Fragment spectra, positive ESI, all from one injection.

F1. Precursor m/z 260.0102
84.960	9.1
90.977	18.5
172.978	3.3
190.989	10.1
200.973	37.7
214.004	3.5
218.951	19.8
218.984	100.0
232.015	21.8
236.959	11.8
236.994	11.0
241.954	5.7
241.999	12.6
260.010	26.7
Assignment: Losses from the precursor: H2O to 241.999, CO to 232.015. Retention 0.5 min.

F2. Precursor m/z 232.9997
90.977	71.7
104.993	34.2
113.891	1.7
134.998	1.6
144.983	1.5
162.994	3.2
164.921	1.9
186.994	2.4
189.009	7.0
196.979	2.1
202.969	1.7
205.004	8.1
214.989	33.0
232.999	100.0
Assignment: Losses from the precursor: H2O to 214.989. Ranked ion formulas (unconfirmed): C3H10N2O6PS+ 0.11. Retention 0.5 min.

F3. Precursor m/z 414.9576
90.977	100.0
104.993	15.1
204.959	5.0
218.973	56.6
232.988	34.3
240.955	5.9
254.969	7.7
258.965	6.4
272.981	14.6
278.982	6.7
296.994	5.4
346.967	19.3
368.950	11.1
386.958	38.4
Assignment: Likely inorganic or metal-containing ion. (p = 0.80). Retention 0.6 min.

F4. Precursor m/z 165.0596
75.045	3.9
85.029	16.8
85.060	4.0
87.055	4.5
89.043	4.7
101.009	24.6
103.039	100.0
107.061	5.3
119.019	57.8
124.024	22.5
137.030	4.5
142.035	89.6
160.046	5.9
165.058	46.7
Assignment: Not annotated. Retention 0.6 min.

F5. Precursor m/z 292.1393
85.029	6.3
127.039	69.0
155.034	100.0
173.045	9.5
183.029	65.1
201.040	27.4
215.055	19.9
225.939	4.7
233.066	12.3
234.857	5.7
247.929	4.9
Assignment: C12H22NO7+; most likely C12H18O7 as [M+NH4]+. No structure assigned. (p = 0.86). Retention 2.7 min.
Peak formulas, by exact mass: 85.029 = C4H5O2+; 127.039 = C6H7O3+ (C6H15NO4 lost); 155.034 = C7H7O4+ (C5H15NO3 lost); 173.045 = C7H9O5+ (C5H13NO2 lost); 215.055 = C9H11O6+ (C3H11NO lost); 233.066 = C9H13O7+ (C3H9N lost)

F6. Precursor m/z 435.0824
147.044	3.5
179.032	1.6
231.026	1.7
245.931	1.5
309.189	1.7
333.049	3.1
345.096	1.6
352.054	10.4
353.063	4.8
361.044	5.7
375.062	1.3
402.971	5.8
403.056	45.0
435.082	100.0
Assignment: Likely metal adduct ion. (p = 0.62). Retention 4.1 min.

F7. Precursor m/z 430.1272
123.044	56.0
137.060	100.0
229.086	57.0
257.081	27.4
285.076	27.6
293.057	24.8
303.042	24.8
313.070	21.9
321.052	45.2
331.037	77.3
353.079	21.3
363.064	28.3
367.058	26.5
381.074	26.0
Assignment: Likely metal adduct ion. (p = 0.56). Retention 4.2 min.

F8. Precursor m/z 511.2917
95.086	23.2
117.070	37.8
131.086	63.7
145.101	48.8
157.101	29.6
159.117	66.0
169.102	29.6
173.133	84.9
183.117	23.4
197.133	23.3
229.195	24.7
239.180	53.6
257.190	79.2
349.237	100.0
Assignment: A weak lead: MGMG 18:5, C27H42O9, [M+H]+. (p = 0.67). Retention 4.6 min.
Peak formulas, by exact mass: 95.086 = C7H11+; 117.070 = C9H9+; 131.086 = C10H11+; 145.101 = C11H13+; 157.101 = C12H13+; 159.117 = C12H15+; 169.102 = C13H13+; 173.133 = C13H17+; 183.117 = C14H15+; 197.133 = C15H17+; 229.195 = C17H25+; 239.180 = C18H23+; 257.190 = C18H25O+; 349.237 = C21H33O4+ (C6H10O5 lost)

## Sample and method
Organism or sample type: Stachytarpheta cayennensis
Instrument: Q Exactive
Preparation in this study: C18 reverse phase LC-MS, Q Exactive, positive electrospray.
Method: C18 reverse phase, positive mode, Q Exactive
Latitude and longitude as deposited: 21.64 N, 158.07 W
Material: plant
Extract: methanol-water (4:1)
Project: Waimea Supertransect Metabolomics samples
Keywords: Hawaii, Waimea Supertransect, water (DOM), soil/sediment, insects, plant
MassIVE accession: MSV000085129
